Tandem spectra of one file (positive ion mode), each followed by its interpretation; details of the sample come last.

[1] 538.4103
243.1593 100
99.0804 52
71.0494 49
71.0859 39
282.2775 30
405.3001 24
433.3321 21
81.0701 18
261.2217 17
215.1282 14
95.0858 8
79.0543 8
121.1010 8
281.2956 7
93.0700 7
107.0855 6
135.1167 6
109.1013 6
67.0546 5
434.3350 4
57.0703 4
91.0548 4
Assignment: Ion formula probably C31H56NO6+. Observed at 578 s.
Peak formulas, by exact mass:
  m/z 57.0703 C4H9+
  m/z 67.0546 C5H7+
  m/z 71.0494 C4H7O+
  m/z 71.0859 C5H11+
  m/z 79.0543 C6H7+
  m/z 81.0701 C6H9+
  m/z 91.0548 C7H7+
  m/z 93.0700 C7H9+
  m/z 95.0858 C7H11+
  m/z 99.0804 C6H11O+
  m/z 107.0855 C8H11+
  m/z 109.1013 C8H13+
  m/z 121.1010 C9H13+
  m/z 135.1167 C10H15+
  m/z 215.1282 C11H19O4+
  m/z 243.1593 C13H23O4+
  m/z 261.2217 C18H29O+
  m/z 405.3001 C25H41O4+
  m/z 433.3321 C27H45O4+

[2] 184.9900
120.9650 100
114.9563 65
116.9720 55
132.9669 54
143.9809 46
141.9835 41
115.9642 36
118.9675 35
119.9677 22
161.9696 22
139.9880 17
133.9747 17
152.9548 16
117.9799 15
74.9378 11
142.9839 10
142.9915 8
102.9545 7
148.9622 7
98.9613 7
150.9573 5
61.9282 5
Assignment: Reads as inorganic or metal-containing ion. (p = 0.80). Observed at 578 s.

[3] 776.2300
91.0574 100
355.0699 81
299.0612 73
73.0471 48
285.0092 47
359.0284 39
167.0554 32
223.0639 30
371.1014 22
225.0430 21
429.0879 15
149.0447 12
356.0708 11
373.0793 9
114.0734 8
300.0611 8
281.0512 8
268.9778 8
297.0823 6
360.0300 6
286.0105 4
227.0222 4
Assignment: Reads as siloxane background ion. (p = 0.95). Observed at 591 s.

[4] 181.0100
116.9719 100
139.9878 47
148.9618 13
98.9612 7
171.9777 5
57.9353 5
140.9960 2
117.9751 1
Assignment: Reads as inorganic or metal-containing ion. (p = 0.80). Observed at 582 s.

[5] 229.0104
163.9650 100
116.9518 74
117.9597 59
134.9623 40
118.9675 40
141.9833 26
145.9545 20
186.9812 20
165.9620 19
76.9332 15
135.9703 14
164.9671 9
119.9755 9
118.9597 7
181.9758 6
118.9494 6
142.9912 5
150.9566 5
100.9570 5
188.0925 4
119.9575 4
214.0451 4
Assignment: Reads as inorganic or metal-containing ion. (p = 0.80). Observed at 584 s.

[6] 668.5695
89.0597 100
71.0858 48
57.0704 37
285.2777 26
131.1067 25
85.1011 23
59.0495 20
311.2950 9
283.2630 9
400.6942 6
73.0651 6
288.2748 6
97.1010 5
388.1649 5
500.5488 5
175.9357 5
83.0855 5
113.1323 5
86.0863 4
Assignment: [M+NH4]+ of C36H74O9; a weak lead is CCCCCCCCCCCCCCCOCC(C)OCC(C)OCC(C)OCC(C)OCC(C)OCCOCCOCCO or something close to it. Likely class: Organooxygen compounds. (p = 0.52). Observed at 582 s.
Ranked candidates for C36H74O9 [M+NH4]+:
  CCCCCCCCCCCCCCOCC(C)OCC(C)OCC(C)OCC(C)OCC(C)OCC(C)OCCOCCO (0.17)
  CCCCCCCCCCCCCCCOCC(C)OCC(C)OCC(C)OCC(C)OCC(C)OCCOCCOCCO (0.08)
  CCCCCCCCCCCCCCCCOCC(C)OCC(C)OCC(C)OCC(C)OCCOCCOCCOCCO (in silico) (0.03)
  something else (0.72)
Peak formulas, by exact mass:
  m/z 57.0704 C4H9+
  m/z 59.0495 C3H7O+
  m/z 71.0858 C5H11+
  m/z 73.0651 C4H9O+
  m/z 83.0855 C6H11+
  m/z 85.1011 C6H13+
  m/z 97.1010 C7H13+
  m/z 113.1323 C8H17+
  m/z 131.1067 C7H15O2+
  m/z 283.2630 C18H35O2+
  m/z 285.2777 C18H37O2+
  m/z 311.2950 C20H39O2+

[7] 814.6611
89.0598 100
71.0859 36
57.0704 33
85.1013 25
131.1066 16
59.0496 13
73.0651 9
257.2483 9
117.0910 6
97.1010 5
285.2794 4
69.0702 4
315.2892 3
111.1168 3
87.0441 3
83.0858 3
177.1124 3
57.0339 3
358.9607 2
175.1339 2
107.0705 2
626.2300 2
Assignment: [M+NH4]+ of C43H88O12; a weak lead is CCCCCCCCCCCCCCCCCCOCCOCCOCCCCCOCCOCCOCCOCCOCCOCCOCCOCCO or something close to it. (p = 0.51). Observed at 583 s.
Peak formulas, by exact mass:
  m/z 57.0704 C4H9+
  m/z 59.0496 C3H7O+
  m/z 71.0859 C5H11+
  m/z 73.0651 C4H9O+
  m/z 85.1013 C6H13+
  m/z 97.1010 C7H13+
  m/z 117.0910 C6H13O2+
  m/z 131.1066 C7H15O2+
  m/z 257.2483 C16H33O2+

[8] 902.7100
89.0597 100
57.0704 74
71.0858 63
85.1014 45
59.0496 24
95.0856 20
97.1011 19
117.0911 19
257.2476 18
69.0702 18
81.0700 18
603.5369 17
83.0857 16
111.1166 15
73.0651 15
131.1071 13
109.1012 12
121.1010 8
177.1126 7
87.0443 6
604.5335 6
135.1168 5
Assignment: Low-mass fragments fit 135.1168 C10H15+, 131.1071 C7H15O2+, 121.1010 C9H13+, 117.0911 C6H13O2+, 111.1166 C8H15+, 109.1012 C8H13+, 97.1011 C7H13+, 95.0856 C7H11+, 89.0597 C4H9O2+, 87.0443 C4H7O2+, 85.1014 C6H13+, 83.0857 C6H11+, 81.0700 C6H9+, 73.0651 C4H9O+, 71.0858 C5H11+, 69.0702 C5H9+, 59.0496 C3H7O+, 57.0704 C4H9+. Often a marker: 89.0597 (polyethylene glycol unit); isomers are possible. No formula scored well. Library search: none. Observed at 576 s.

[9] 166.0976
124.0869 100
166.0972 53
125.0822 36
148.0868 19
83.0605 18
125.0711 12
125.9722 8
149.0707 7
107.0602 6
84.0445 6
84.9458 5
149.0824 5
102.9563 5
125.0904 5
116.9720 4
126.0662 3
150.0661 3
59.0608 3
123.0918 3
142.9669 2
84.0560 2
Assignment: Ion C8H12N3O+, likely [M+H]+ of C8H11N3O; structure open. (p = 0.88). Observed at 575 s.
Ranked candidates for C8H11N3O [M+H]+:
  N-(2,5-dimethylpyrimidin-4-yl)acetamide, CC(=O)Nc1nc(C)ncc1C (in silico) (0.09)
  CC(=O)Nc1cnc(C)nc1C (in silico) (0.04)
  CC(=O)Nc1nc(C)cnc1C (in silico) (0.04)
  something else (0.83)
Peak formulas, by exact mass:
  m/z 83.0605 C4H7N2+ (C4H5NO lost)
  m/z 84.0445 C4H6NO+ (C4H6N2 lost)
  m/z 107.0602 C6H7N2+ (C2H5NO lost)
  m/z 124.0869 C6H10N3+ (C2H2O lost)
  m/z 125.0711 C6H9N2O+ (C2H3N lost)
  m/z 148.0868 C8H10N3+ (H2O lost)
  m/z 149.0707 C8H9N2O+ (NH3 lost)
  m/z 166.0972 precursor

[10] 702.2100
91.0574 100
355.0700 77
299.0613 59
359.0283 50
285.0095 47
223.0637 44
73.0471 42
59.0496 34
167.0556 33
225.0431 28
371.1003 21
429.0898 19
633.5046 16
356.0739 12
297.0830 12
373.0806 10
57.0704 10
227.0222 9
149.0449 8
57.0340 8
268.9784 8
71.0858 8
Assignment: Reads as siloxane background ion. (p = 0.95). Observed at 576 s.

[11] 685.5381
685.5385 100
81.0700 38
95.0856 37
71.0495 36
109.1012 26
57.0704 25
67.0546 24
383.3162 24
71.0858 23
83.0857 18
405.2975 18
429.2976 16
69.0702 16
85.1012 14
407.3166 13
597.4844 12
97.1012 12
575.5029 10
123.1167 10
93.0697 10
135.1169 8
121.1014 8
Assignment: Ion C41H74NaO6+, likely [M+Na]+ of C41H74O6; structure open. (p = 1.00). Observed at 590 s.
Peak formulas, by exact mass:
  m/z 57.0704 C4H9+
  m/z 67.0546 C5H7+
  m/z 69.0702 C5H9+
  m/z 71.0495 C4H7O+
  m/z 71.0858 C5H11+
  m/z 81.0700 C6H9+
  m/z 83.0857 C6H11+
  m/z 85.1012 C6H13+
  m/z 93.0697 C7H9+
  m/z 95.0856 C7H11+
  m/z 97.1012 C7H13+
  m/z 109.1012 C8H13+
  m/z 121.1014 C9H13+
  m/z 123.1167 C9H15+
  m/z 135.1169 C10H15+
  m/z 383.3162 C23H43O4+
  m/z 405.2975 C23H42NaO4+
  m/z 407.3166 C25H43O4+
  m/z 429.2976 C25H42NaO4+
  m/z 597.4844 C37H66NaO4+ (C4H8O2 lost)
  m/z 685.5385 precursor

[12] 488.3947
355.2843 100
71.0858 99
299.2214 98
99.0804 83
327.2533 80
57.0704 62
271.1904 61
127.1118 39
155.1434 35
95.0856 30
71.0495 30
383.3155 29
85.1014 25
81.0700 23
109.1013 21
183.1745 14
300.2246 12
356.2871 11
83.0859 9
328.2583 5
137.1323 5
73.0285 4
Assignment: Ion formula probably C27H54NO6+. Observed at 579 s.
Peak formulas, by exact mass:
  m/z 57.0704 C4H9+
  m/z 71.0495 C4H7O+
  m/z 71.0858 C5H11+
  m/z 81.0700 C6H9+
  m/z 83.0859 C6H11+
  m/z 85.1014 C6H13+
  m/z 95.0856 C7H11+
  m/z 99.0804 C6H11O+
  m/z 109.1013 C8H13+
  m/z 127.1118 C8H15O+
  m/z 137.1323 C10H17+
  m/z 155.1434 C10H19O+
  m/z 183.1745 C12H23O+
  m/z 271.1904 C15H27O4+
  m/z 299.2214 C17H31O4+
  m/z 327.2533 C19H35O4+
  m/z 355.2843 C21H39O4+
  m/z 383.3155 C23H43O4+

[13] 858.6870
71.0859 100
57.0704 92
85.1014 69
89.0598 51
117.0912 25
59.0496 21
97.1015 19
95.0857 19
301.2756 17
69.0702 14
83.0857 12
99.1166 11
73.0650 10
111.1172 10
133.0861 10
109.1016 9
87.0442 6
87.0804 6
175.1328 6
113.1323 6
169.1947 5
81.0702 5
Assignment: Ion C45H96NO13+, likely [M+NH4]+ of C45H92O13; structure open. (p = 0.82). Observed at 579 s.
Ranked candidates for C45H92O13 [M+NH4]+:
  CCCCCCCCCCCCOCCOCCOCCOCCOCCOCCOCCOCCOCCOCCOCCOCCOCCCCCCCCC (in silico) (0.13)
  CCCCCCCCCCCCCCCOCC(C)OCC(C)OCC(C)OCC(C)OCC(C)OCC(C)OCCOCCOCCOCCOCCOCCO (0.07)
  something else (0.80)
Peak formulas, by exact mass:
  m/z 57.0704 C4H9+
  m/z 59.0496 C3H7O+
  m/z 69.0702 C5H9+
  m/z 71.0859 C5H11+
  m/z 73.0650 C4H9O+
  m/z 81.0702 C6H9+
  m/z 83.0857 C6H11+
  m/z 85.1014 C6H13+
  m/z 87.0442 C4H7O2+
  m/z 87.0804 C5H11O+
  m/z 95.0857 C7H11+
  m/z 97.1015 C7H13+
  m/z 99.1166 C7H15+
  m/z 109.1016 C8H13+
  m/z 111.1172 C8H15+
  m/z 113.1323 C8H17+
  m/z 117.0912 C6H13O2+
  m/z 169.1947 C12H25+
  m/z 175.1328 C9H19O3+
  m/z 301.2756 C21H35N+•

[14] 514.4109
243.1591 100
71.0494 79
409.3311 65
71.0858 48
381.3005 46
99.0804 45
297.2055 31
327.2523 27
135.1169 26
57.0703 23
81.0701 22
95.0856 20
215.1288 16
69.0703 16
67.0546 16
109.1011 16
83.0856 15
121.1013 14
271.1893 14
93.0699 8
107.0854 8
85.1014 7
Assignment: Ion formula probably C29H56NO6+. Observed at 584 s.
Peak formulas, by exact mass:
  m/z 57.0703 C4H9+
  m/z 67.0546 C5H7+
  m/z 69.0703 C5H9+
  m/z 71.0494 C4H7O+
  m/z 71.0858 C5H11+
  m/z 81.0701 C6H9+
  m/z 83.0856 C6H11+
  m/z 85.1014 C6H13+
  m/z 93.0699 C7H9+
  m/z 95.0856 C7H11+
  m/z 99.0804 C6H11O+
  m/z 107.0854 C8H11+
  m/z 109.1011 C8H13+
  m/z 121.1013 C9H13+
  m/z 135.1169 C10H15+
  m/z 243.1591 C13H23O4+
  m/z 271.1893 C15H27O4+
  m/z 297.2055 C17H29O4+
  m/z 327.2523 C19H35O4+
  m/z 381.3005 C23H41O4+
  m/z 409.3311 C25H45O4+

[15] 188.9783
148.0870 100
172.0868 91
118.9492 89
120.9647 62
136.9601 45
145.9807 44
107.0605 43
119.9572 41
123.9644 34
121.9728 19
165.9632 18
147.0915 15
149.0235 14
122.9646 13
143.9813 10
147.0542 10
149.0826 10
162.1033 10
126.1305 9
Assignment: Reads as inorganic or metal-containing ion. A better scan would help confirm this. (p = 0.78). Observed at 580 s.

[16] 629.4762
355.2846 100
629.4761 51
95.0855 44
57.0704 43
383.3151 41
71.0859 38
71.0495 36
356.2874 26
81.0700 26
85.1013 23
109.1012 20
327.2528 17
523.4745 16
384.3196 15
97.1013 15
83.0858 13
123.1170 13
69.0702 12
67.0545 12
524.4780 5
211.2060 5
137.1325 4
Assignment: Low-mass fragments fit 123.1170 C9H15+, 109.1012 C8H13+, 97.1013 C7H13+, 95.0855 C7H11+, 85.1013 C6H13+, 83.0858 C6H11+, 81.0700 C6H9+, 71.0859 C5H11+, 71.0495 C4H7O+, 69.0702 C5H9+, 67.0545 C5H7+, 57.0704 C4H9+. No formula scored well. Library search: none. Observed at 590 s.

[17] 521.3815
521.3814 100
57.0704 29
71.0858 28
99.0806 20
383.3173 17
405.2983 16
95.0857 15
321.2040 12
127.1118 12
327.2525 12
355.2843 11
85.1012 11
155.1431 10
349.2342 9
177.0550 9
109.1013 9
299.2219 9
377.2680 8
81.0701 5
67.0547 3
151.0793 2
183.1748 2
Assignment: Ion formula probably C29H54NaO6+. Observed at 593 s.
Peak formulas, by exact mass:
  m/z 57.0704 C4H9+
  m/z 67.0547 C5H7+
  m/z 71.0858 C5H11+
  m/z 81.0701 C6H9+
  m/z 85.1012 C6H13+
  m/z 95.0857 C7H11+
  m/z 99.0806 C6H11O+
  m/z 109.1013 C8H13+
  m/z 127.1118 C8H15O+
  m/z 155.1431 C10H19O+
  m/z 177.0550 C10H9O3+
  m/z 183.1748 C12H23O+
  m/z 299.2219 C17H31O4+
  m/z 321.2040 C17H30NaO4+
  m/z 327.2525 C19H35O4+
  m/z 349.2342 C19H34NaO4+
  m/z 355.2843 C21H39O4+
  m/z 383.3173 C23H43O4+
  m/z 405.2983 C23H42NaO4+
  m/z 521.3814 precursor

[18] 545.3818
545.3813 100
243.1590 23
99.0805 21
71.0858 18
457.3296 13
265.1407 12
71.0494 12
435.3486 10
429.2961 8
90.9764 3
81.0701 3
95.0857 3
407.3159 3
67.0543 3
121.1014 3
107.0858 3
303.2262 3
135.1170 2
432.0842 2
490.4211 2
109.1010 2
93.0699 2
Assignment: Ion formula probably C31H54NaO6+. Observed at 587 s.
Peak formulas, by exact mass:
  m/z 67.0543 C5H7+
  m/z 71.0494 C4H7O+
  m/z 71.0858 C5H11+
  m/z 81.0701 C6H9+
  m/z 93.0699 C7H9+
  m/z 95.0857 C7H11+
  m/z 99.0805 C6H11O+
  m/z 107.0858 C8H11+
  m/z 109.1010 C8H13+
  m/z 121.1014 C9H13+
  m/z 135.1170 C10H15+
  m/z 243.1590 C13H23O4+
  m/z 265.1407 C13H22NaO4+
  m/z 407.3159 C25H43O4+
  m/z 429.2961 C25H42NaO4+
  m/z 435.3486 C27H47O4+
  m/z 545.3813 precursor

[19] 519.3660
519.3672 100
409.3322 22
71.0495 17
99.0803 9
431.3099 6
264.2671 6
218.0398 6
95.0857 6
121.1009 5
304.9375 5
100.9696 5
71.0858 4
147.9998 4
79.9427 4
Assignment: Ion formula probably C29H52NaO6+. Observed at 585 s.
Peak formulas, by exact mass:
  m/z 71.0495 C4H7O+
  m/z 71.0858 C5H11+
  m/z 95.0857 C7H11+
  m/z 99.0803 C6H11O+
  m/z 121.1009 C9H13+
  m/z 409.3322 C25H45O4+
  m/z 519.3672 precursor

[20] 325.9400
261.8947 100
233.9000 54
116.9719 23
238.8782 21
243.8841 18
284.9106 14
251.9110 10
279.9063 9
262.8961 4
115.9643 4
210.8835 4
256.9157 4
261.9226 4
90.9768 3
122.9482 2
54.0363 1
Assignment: Reads as inorganic or metal-containing ion. (p = 0.80). Observed at 583 s.

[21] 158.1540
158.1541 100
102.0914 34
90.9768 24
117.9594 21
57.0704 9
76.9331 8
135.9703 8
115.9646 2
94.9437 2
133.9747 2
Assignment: Ion C9H20NO+, likely [M+H]+ of C9H19NO; structure open. Observed at 592 s.

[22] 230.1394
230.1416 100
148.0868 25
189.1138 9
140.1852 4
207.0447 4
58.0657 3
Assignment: Low-mass fragments fit 148.0868 C8H10N3+, 58.0657 C3H8N+. Tentative formulas, best first: C12H16N5+ (score 0.12, explains 72%). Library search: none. Observed at 574 s.

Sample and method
Source given for the study: food fermentation metagenome
Instrument: Q Exactive
Preparation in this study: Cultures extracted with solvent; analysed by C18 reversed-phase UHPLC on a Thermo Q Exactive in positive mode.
Method: C18 RP-UHPLC positive, Q Exactive
Dataset: cheese cultures - Jan 2018
MassIVE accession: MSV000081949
